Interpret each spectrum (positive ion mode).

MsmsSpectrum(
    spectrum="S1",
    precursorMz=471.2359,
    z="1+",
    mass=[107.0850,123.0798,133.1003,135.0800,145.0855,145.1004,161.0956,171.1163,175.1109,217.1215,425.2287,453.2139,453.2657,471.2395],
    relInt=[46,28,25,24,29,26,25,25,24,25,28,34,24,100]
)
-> Small ions: 171.1163 C13H15+, 145.1004 C11H13+, 145.0855 C7H13O3+, 135.0800 C9H11O+, 133.1003 C10H13+, 123.0798 C8H11O+, 107.0850 C8H11+. Retention time: 8.4 min.

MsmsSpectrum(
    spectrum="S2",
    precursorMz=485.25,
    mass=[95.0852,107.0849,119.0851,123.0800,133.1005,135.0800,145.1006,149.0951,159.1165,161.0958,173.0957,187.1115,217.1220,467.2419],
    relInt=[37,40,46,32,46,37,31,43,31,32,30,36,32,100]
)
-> Small ions: 159.1165 C12H15+, 145.1006 C11H13+, 135.0800 C9H11O+, 133.1005 C10H13+, 123.0800 C8H11O+, 119.0851 C9H11+, 107.0849 C8H11+, 95.0852 C7H11+. Retention time: 8.3 min.

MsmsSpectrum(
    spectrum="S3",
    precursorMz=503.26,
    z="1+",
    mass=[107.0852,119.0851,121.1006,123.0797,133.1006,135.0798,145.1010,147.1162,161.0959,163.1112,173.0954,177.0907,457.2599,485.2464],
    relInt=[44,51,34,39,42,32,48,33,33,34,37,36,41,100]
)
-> Small ions: 163.1112 C11H15O+, 147.1162 C11H15+, 145.1010 C11H13+, 135.0798 C9H11O+, 133.1006 C10H13+, 123.0797 C8H11O+, 121.1006 C9H13+, 119.0851 C9H11+, 107.0852 C8H11+. Retention time: 8.3 min.

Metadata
Source given for the study: environmental samples
MS platform: Q Exactive
Study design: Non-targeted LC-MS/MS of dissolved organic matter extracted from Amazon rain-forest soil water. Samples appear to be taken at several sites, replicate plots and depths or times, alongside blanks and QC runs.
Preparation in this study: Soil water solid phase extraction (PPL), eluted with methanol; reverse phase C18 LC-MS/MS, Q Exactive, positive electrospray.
Material: soil dissolved organic matter
Method: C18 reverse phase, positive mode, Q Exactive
Extract: solid phase extraction (PPL), methanol
Setting: Amazon rain-forest soil
Dataset: Soil DOM
